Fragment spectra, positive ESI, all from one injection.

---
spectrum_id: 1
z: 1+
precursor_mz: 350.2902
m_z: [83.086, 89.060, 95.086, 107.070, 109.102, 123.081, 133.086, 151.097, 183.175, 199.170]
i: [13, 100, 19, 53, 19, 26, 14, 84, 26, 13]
Ion C18H40NO5+, likely [M+NH4]+ of C18H36O5; structure open. Confidence 0.82. Retention 4.6 min.
Fragment ions: 83.086 = C6H11+ | 95.086 = C7H11+ | 107.070 = C4H11O3+ | 109.102 = C8H13+ | 123.081 = C8H11O+ | 151.097 = C6H15O4+ (loss of C12H25NO) | 183.175 = C12H23O+ (loss of C6H17NO4)

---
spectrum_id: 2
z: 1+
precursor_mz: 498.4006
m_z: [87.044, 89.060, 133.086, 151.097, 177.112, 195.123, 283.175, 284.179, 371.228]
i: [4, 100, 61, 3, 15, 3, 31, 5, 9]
Tentative composition C25H56NO8+. Confidence 0.67. Retention 4.6 min.
Ranked candidates for C25H52O8 [M+NH4]+: OCCCCCCCCCCCCCOCCOCCOCCOCCOCCOCCO (in silico): 9% | CCCCCCCCCCCC(O)COCCOCCOCCOCCOCCOCCO (in silico): 3% | not listed: 88%
Fragment ions: 89.060 = C4H9O2+ | 133.086 = C6H13O3+ | 177.112 = C8H17O4+ | 283.175 = C12H27O7+

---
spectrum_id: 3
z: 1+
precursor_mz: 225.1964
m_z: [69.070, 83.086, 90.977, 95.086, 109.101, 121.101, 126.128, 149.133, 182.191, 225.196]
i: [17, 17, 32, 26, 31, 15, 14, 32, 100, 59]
Ion C13H25N2O+, likely [M+H]+ of C13H24N2O; structure open. A better scan would help confirm this. Confidence 0.88. Retention 4.6 min.
Fragment ions: 69.070 = C5H9+ (loss of C8H16N2O) | 83.086 = C6H11+ (loss of C7H14N2O) | 95.086 = C7H11+ (loss of C6H14N2O) | 109.101 = C8H13+ (loss of C5H12N2O) | 126.128 = C8H16N+ (loss of C5H9NO) | 149.133 = C11H17+ (loss of C2H8N2O) | 182.191 = C12H24N+ (loss of HNCO) | 225.196 = precursor

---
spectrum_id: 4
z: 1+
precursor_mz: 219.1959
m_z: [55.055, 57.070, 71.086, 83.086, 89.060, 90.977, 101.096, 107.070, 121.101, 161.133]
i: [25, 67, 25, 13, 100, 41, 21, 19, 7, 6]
Tentatively 1-[2-(2-butoxyethoxy)ethoxy]butane, CCCCOCCOCCOCCCC (C12H26O3, [M+H]+). Class: Organooxygen compounds. Confidence 0.67. Retention 4.7 min.
Ranked candidates for C12H26O3 [M+H]+: 1-[2-(2-butoxyethoxy)ethoxy]butane, CCCCOCCOCCOCCCC: 67% | not listed: 33%
Fragment ions: 55.055 = C4H7+ (loss of C8H20O3) | 57.070 = C4H9+ (loss of C8H18O3) | 71.086 = C5H11+ (loss of C7H16O3) | 83.086 = C6H11+ (loss of C6H16O3) | 101.096 = C6H13O+ (loss of C6H14O2) | 107.070 = C4H11O3+ (loss of C8H16)

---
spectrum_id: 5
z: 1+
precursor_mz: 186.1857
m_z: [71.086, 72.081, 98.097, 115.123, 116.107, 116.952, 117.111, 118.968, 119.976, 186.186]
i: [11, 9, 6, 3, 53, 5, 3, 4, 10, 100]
Ion C11H24NO+, likely [M+H]+ of C11H23NO; structure open. Confidence 0.86. Retention 4.8 min.
Ranked candidates for C11H23NO [M+H]+: CCC(C)CNC(=O)C(C)C(C)C (in silico): 9% | 2,3-dimethyl-N-(3-methylbutyl)butanamide, CC(C)CCNC(=O)C(C)C(C)C: 3% | N-[(2S)-2-methylbutyl]hexanamide, CCCCCC(=O)NCC(C)CC: 3% | not listed: 85%
Fragment ions: 71.086 = C5H11+ (loss of C6H13NO) | 72.081 = C4H10N+ (loss of C7H14O) | 98.097 = C6H12N+ (loss of C5H12O) | 116.107 = C6H14NO+ (loss of C5H10) | 186.186 = precursor

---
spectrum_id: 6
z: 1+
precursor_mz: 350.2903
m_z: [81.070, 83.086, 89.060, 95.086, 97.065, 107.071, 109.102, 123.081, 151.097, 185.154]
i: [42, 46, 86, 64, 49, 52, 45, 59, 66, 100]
Ion C18H40NO5+, likely [M+NH4]+ of C18H36O5; structure open. Confidence 0.79. Retention 4.8 min.
Fragment ions: 81.070 = C6H9+ | 83.086 = C6H11+ | 95.086 = C7H11+ | 97.065 = C6H9O+ | 107.071 = C4H11O3+ | 109.102 = C8H13+ | 123.081 = C8H11O+ | 151.097 = C6H15O4+ (loss of C12H25NO) | 185.154 = C11H21O2+ (loss of C7H19NO3)

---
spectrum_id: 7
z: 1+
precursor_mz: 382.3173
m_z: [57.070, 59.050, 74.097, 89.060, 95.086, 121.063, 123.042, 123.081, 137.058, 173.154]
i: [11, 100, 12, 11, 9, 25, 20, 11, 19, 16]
Ion C19H44NO6+, likely [M+NH4]+ of C19H40O6; structure open. Class: Organooxygen compounds. A better scan would help confirm this. Confidence 0.85. Retention 4.8 min.
Ranked candidates for C19H40O6 [M+NH4]+: 5,8,11,14-tetramethyl-4,7,10,13,16-pentaoxaicosan-2-ol, CCCCOCC(C)OCC(C)OCC(C)OCC(C)OCC(C)O: 10% | CCCCOC(C)COC(C)COC(C)COC(C)COC(C)CO: 8% | CC(C)COC(C)COC(C)COC(C)COC(C)COC(C)CO: 4% | not listed: 78%
Fragment ions: 57.070 = C4H9+ | 59.050 = C3H7O+ | 89.060 = C4H9O2+ | 95.086 = C7H11+ | 123.081 = C8H11O+ | 173.154 = C10H21O2+

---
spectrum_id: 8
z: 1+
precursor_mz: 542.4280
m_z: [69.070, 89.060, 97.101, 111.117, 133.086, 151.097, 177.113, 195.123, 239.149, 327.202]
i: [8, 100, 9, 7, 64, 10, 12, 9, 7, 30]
Ion C27H60NO9+, likely [M+NH4]+ of C27H56O9; structure open. Confidence 0.80. Retention 4.9 min.
Ranked candidates for C27H56O9 [M+NH4]+: CCCCCCCCCCCOCCOCCOCCOCCOCCOCCOCCOCCO: 13% | not listed: 87%
Fragment ions: 69.070 = C5H9+ | 89.060 = C4H9O2+ | 97.101 = C7H13+ | 111.117 = C8H15+ | 133.086 = C6H13O3+ | 151.097 = C6H15O4+ | 177.113 = C8H17O4+ | 195.123 = C8H19O5+ | 239.149 = C10H23O6+ | 327.202 = C14H31O8+

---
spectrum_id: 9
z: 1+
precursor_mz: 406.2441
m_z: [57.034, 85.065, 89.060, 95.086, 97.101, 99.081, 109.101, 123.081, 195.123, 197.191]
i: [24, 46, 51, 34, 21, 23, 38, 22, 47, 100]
Ion C19H36NO8+, likely [M+NH4]+ of C19H32O8; structure open. Confidence 0.88. Retention 4.9 min.
Fragment ions: 57.034 = C3H5O+ | 85.065 = C5H9O+ | 89.060 = C4H9O2+ | 95.086 = C7H11+ | 97.101 = C7H13+ | 99.081 = C6H11O+ | 109.101 = C8H13+ | 123.081 = C8H11O+ | 195.123 = C8H19O5+ | 197.191 = C13H25O+

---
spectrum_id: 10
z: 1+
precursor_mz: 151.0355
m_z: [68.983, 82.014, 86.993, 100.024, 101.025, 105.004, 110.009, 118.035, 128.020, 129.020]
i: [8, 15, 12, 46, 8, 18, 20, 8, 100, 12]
Probably not a sample metabolite as such: magnesium adduct ion, MgC5H7N2O2+. Confidence 0.79. Retention 5.0 min.

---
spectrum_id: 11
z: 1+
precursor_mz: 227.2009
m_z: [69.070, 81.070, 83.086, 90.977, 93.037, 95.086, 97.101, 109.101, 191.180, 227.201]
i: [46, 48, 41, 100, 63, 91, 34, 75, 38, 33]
Ion C14H27O2+, likely [M+H]+ of C14H26O2; structure open. Confidence 0.94. Retention 5.0 min.
Fragment ions: 69.070 = C5H9+ (loss of C9H18O2) | 81.070 = C6H9+ (loss of C8H18O2) | 83.086 = C6H11+ (loss of C8H16O2) | 95.086 = C7H11+ (loss of C7H16O2) | 97.101 = C7H13+ (loss of C7H14O2) | 109.101 = C8H13+ (loss of C6H14O2) | 191.180 = C14H23+ (loss of 2 H2O) | 227.201 = precursor

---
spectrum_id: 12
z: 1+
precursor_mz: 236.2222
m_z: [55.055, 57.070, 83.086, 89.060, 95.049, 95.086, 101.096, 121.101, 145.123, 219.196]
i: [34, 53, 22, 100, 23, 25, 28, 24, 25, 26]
Likely 1-[2-(2-butoxyethoxy)ethoxy]butane, CCCCOCCOCCOCCCC (C12H26O3, [M+NH4]+). Class: Organooxygen compounds. Confidence 0.72. Retention 5.0 min.
Ranked candidates for C12H26O3 [M+NH4]+: 1-[2-(2-butoxyethoxy)ethoxy]butane, CCCCOCCOCCOCCCC: 72% | not listed: 28%
Fragment ions: 55.055 = C4H7+ (loss of C8H23NO3) | 57.070 = C4H9+ from *CCCC | 83.086 = C6H11+ (loss of C6H19NO3) | 95.086 = C7H11+ (loss of C5H19NO3) | 101.096 = C6H13O+ from *CCOCCCC | 219.196 = C12H27O3+ (loss of NH3)

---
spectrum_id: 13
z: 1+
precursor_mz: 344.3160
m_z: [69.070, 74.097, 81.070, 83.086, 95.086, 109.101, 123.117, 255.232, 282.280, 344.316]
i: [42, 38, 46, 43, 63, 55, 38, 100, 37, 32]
Tentative composition C20H42NO3+. Confidence 0.83. Retention 5.0 min.
Fragment ions: 69.070 = C5H9+ | 74.097 = C4H12N+ | 81.070 = C6H9+ | 83.086 = C6H11+ | 95.086 = C7H11+ | 109.101 = C8H13+ | 255.232 = C16H31O2+ (loss of C4H11NO) | 282.280 = C18H36NO+ (loss of C2H6O2) | 344.316 = precursor

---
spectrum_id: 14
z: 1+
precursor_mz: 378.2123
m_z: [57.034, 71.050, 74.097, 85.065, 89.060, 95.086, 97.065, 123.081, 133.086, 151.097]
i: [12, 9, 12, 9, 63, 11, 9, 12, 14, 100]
Tentative composition C17H32NO8+. Confidence 0.82. Retention 5.1 min.
Fragment ions: 57.034 = C3H5O+ | 71.050 = C4H7O+ | 85.065 = C5H9O+ | 89.060 = C4H9O2+ | 95.086 = C7H11+ | 97.065 = C6H9O+ | 123.081 = C8H11O+ | 133.086 = C6H13O3+ | 151.097 = C6H15O4+

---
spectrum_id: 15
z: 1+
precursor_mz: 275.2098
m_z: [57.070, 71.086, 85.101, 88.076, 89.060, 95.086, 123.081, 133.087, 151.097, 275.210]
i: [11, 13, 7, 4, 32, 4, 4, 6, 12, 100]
Tentative composition C15H28N2NaO+. This ion alone may not settle the call. Confidence 0.78. Retention 5.1 min.
Fragment ions: 57.070 = C4H9+ | 71.086 = C5H11+ | 85.101 = C6H13+ (loss of C9H15N2NaO) | 88.076 = C4H10NO+ (loss of C11H18NNa) | 95.086 = C7H11+ (loss of C8H17N2NaO) | 123.081 = C8H11O+ (loss of C7H17N2Na) | 275.210 = precursor

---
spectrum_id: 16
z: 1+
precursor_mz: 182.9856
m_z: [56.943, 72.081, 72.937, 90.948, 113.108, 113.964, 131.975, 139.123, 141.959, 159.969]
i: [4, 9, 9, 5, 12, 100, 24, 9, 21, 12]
Reads as inorganic or metal-containing ion. Confidence 0.80. Retention 5.1 min.

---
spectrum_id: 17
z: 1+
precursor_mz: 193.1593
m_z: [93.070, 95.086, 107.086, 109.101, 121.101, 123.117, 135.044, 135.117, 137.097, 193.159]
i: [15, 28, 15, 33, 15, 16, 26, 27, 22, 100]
Tentative composition C13H21O+. Confidence 0.82. Retention 5.1 min.
Fragment ions: 93.070 = C7H9+ (loss of C6H12O) | 95.086 = C7H11+ (loss of C6H10O) | 107.086 = C8H11+ (loss of C5H10O) | 109.101 = C8H13+ (loss of C5H8O) | 135.117 = C10H15+ (loss of C3H6O) | 137.097 = C9H13O+ (loss of C4H8) | 193.159 = precursor

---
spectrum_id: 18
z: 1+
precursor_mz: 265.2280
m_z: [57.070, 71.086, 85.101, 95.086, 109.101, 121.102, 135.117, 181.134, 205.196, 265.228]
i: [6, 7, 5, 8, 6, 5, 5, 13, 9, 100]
Candidate ion formulas, none certain: C16H29N2O+ 0.68. If right, neutral C16H28N2O, [M+H]+. Assuming C16H29N2O+: main product ions: 205.196 C15H25+, 181.134 C10H17N2O+, 135.117 C10H15+, 109.101 C8H13+, 95.086 C7H11+, 85.101 C6H13+, 71.086 C5H11+, 57.070 C4H9+. Retention 5.1 min.

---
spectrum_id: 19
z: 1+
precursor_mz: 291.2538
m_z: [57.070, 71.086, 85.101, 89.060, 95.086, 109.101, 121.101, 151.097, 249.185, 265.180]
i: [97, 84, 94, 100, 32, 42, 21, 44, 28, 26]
[M+H]+ of C16H34O4; a weak lead is 2-[2-(2-decoxyethoxy)ethoxy]ethanol, CCCCCCCCCCOCCOCCOCCO or something close to it. Confidence 0.51. Retention 5.1 min.
Ranked candidates for C16H34O4 [M+H]+: 2-[2-(2-decoxyethoxy)ethoxy]ethanol, CCCCCCCCCCOCCOCCOCCO: 43% | not listed: 57%
Fragment ions: 57.070 = C4H9+ | 71.086 = C5H11+ | 85.101 = C6H13+ | 95.086 = C7H11+ (loss of C9H24O4) | 109.101 = C8H13+ (loss of C8H22O4) | 151.097 = C6H15O4+ (loss of C10H20)

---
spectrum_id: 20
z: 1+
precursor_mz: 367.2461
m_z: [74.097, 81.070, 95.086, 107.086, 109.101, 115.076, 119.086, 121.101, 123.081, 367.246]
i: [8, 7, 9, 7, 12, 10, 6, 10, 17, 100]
Small ions: 123.081 C8H11O+, 119.086 C9H11+, 115.076 C6H11O2+, 109.101 C8H13+, 107.086 C8H11+, 95.086 C7H11+, 81.070 C6H9+, 74.097 C4H12N+. Retention 5.2 min.

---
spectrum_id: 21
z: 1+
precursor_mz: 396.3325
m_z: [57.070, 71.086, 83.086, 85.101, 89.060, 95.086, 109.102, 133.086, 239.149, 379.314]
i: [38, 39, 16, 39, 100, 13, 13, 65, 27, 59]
[M+NH4]+ of C20H42O6; a weak lead is 2-[2-[2-[2-(2-decoxyethoxy)ethoxy]ethoxy]ethoxy]ethanol, CCCCCCCCCCOCCOCCOCCOCCOCCO or something close to it. Class: Organooxygen compounds. Confidence 0.51. Retention 5.2 min.
Ranked candidates for C20H42O6 [M+NH4]+: 2-[2-[2-[2-(2-decoxyethoxy)ethoxy]ethoxy]ethoxy]ethanol, CCCCCCCCCCOCCOCCOCCOCCOCCO: 42% | CCCCCCC(C)CCOCCOCCOCCOCCOCCO: 3% | not listed: 55%
Fragment ions: 57.070 = C4H9+ | 71.086 = C5H11+ | 83.086 = C6H11+ | 85.101 = C6H13+ | 89.060 = C4H9O2+ | 95.086 = C7H11+ | 109.102 = C8H13+ | 133.086 = C6H13O3+ | 239.149 = C10H23O6+ (loss of C10H23N)

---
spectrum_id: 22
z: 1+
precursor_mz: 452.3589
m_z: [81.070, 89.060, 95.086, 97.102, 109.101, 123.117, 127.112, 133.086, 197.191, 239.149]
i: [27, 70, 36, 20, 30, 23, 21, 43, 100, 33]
Ion C23H50NO7+, likely [M+NH4]+ of C23H46O7; structure open. Confidence 0.90. Retention 5.2 min.
Fragment ions: 81.070 = C6H9+ | 89.060 = C4H9O2+ | 95.086 = C7H11+ | 97.102 = C7H13+ | 109.101 = C8H13+ | 127.112 = C8H15O+ | 133.086 = C6H13O3+ | 197.191 = C13H25O+ | 239.149 = C10H23O6+

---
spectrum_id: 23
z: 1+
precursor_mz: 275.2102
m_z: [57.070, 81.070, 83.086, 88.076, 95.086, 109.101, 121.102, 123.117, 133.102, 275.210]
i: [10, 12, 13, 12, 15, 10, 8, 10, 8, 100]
Small ions: 133.102 C10H13+, 109.101 C8H13+, 95.086 C7H11+, 88.076 C4H10NO+, 83.086 C6H11+, 81.070 C6H9+, 57.070 C4H9+. Retention 5.3 min.

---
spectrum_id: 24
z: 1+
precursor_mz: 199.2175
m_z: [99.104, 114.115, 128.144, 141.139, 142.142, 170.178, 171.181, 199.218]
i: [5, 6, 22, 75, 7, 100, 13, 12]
Candidate ion formulas, none certain: C12H27N2+ 0.51. If right, neutral C12H26N2, [M+H]+. Assuming C12H27N2+: fragments: 141.139 C8H17N2+, 128.144 C8H18N+. Retention 5.3 min.

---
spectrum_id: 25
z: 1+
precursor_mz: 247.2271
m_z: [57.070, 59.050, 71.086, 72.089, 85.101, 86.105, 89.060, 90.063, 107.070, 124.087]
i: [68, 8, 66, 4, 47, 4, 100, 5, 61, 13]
[M+H]+ of C14H30O3; a weak lead is 2-(2-decoxyethoxy)ethanol, CCCCCCCCCCOCCOCCO or something close to it. Class: Organooxygen compounds. Confidence 0.69. Retention 5.4 min.
Ranked candidates for C14H30O3 [M+H]+: 2-(2-decoxyethoxy)ethanol, CCCCCCCCCCOCCOCCO: 69% | not listed: 31%
Fragment ions: 57.070 = C4H9+ (loss of C10H22O3) | 59.050 = C3H7O+ (loss of C11H24O2) | 71.086 = C5H11+ (loss of C9H20O3) | 85.101 = C6H13+ (loss of C8H18O3) | 107.070 = C4H11O3+ (loss of C10H20)

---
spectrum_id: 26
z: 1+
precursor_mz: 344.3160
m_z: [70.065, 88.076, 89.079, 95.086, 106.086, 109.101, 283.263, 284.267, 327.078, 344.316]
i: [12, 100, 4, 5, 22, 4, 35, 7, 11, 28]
[M+H]+ of C20H41NO3; a weak lead is N,N-bis(2-hydroxyethyl)hexadecanamide, CCCCCCCCCCCCCCCC(=O)N(CCO)CCO or something close to it. Confidence 0.64. Retention 5.4 min.
Ranked candidates for C20H41NO3 [M+H]+: N,N-bis(2-hydroxyethyl)hexadecanamide, CCCCCCCCCCCCCCCC(=O)N(CCO)CCO: 64% | 2-(2-hydroxyethylamino)ethyl hexadecanoate, CCCCCCCCCCCCCCCC(=O)OCCNCCO (in silico): 4% | not listed: 32%
Fragment ions: 70.065 = C4H8N+ | 88.076 = C4H10NO+ | 95.086 = C7H11+ | 106.086 = C4H12NO2+ | 109.101 = C8H13+ | 283.263 = C18H35O2+ (loss of C2H7NO) | 344.316 = precursor

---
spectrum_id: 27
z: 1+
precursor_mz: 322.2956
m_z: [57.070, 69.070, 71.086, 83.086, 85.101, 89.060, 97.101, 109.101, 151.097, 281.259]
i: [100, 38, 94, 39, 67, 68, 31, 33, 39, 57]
Tentative composition C17H40NO4+. Confidence 0.62. Retention 5.4 min.
Fragment ions: 57.070 = C4H9+ | 69.070 = C5H9+ | 71.086 = C5H11+ | 83.086 = C6H11+ | 85.101 = C6H13+ | 97.101 = C7H13+ | 109.101 = C8H13+ | 151.097 = C6H15O4+ (loss of C11H25N)

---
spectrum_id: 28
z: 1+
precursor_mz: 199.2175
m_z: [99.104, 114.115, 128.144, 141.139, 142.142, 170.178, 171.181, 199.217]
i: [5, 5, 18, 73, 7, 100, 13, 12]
Tentative composition C12H27N2+. Confidence 0.51. Retention 5.5 min.
Fragment ions: 128.144 = C8H18N+ (loss of C4H9N) | 141.139 = C8H17N2+ (loss of C4H10) | 199.217 = precursor

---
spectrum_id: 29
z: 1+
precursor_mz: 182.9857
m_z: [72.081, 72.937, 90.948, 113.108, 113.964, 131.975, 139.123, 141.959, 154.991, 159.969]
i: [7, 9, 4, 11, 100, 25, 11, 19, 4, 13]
Reads as inorganic or metal-containing ion. Confidence 0.80. Retention 5.5 min.

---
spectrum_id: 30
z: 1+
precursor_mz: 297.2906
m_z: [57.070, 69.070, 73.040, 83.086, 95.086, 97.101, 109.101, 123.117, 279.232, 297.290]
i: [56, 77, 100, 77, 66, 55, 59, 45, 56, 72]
[M+H]+ of C18H36N2O; a weak lead is [(Z)-heptadec-8-enyl]urea, CCCCCCCCC=CCCCCCCCNC(N)=O or something close to it. Confidence 0.53. Retention 5.6 min.
Ranked candidates for C18H36N2O [M+H]+: [(Z)-heptadec-8-enyl]urea, CCCCCCCCC=CCCCCCCCNC(N)=O: 53% | not listed: 47%
Fragment ions: 57.070 = C4H9+ | 69.070 = C5H9+ | 73.040 = C2H5N2O+ | 83.086 = C6H11+ | 95.086 = C7H11+ | 97.101 = C7H13+ | 109.101 = C8H13+ (loss of C10H24N2O) | 297.290 = precursor

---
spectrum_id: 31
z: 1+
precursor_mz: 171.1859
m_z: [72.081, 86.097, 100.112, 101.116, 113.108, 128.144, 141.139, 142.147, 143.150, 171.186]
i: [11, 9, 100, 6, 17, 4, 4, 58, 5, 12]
Ion C10H23N2+, likely [M+H]+ of C10H22N2; structure open. Confidence 0.88. Retention 5.7 min.
Ranked candidates for C10H22N2 [M+H]+: N,N,N',N'-tetraethylethene-1,2-diamine, CCN(C=CN(CC)CC)CC: 17% | not listed: 83%
Fragment ions: 72.081 = C4H10N+ (loss of C6H13N) | 86.097 = C5H12N+ (loss of C5H11N) | 100.112 = C6H14N+ (loss of C4H9N) | 113.108 = C6H13N2+ (loss of C4H10) | 128.144 = C8H18N+ (loss of C2H5N) | 141.139 = C8H17N2+ (loss of C2H6) | 171.186 = precursor

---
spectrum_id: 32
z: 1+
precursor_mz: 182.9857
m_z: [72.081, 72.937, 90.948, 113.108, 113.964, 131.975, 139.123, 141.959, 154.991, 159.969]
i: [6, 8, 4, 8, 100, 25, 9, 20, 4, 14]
Reads as inorganic or metal-containing ion. Confidence 0.80. Retention 5.7 min.

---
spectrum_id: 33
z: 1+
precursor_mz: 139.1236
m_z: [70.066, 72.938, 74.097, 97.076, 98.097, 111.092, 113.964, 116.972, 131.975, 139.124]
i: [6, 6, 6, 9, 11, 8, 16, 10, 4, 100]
Tentative composition C8H15N2+. The call may need more than this one scan. Retention 5.7 min.

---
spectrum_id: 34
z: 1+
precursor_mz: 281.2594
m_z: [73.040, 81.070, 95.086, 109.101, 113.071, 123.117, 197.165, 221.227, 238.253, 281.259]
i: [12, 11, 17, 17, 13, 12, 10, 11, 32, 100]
Tentative composition C17H33N2O+. A better scan would help confirm this. Confidence 0.78. Retention 5.7 min.
Fragment ions: 73.040 = C2H5N2O+ | 81.070 = C6H9+ | 95.086 = C7H11+ (loss of C10H22N2O) | 109.101 = C8H13+ (loss of C9H20N2O) | 113.071 = C5H9N2O+ (loss of C12H24) | 197.165 = C11H21N2O+ (loss of C6H12) | 221.227 = C16H29+ (loss of CH4N2O) | 238.253 = C16H32N+ (loss of HNCO) | 281.259 = precursor

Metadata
Instrument: Q Exactive
Study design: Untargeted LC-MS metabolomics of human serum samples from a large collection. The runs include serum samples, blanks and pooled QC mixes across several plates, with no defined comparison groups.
This injection: run type: blank
Title: U19 T1000 Serum Untargeted Metabolomics
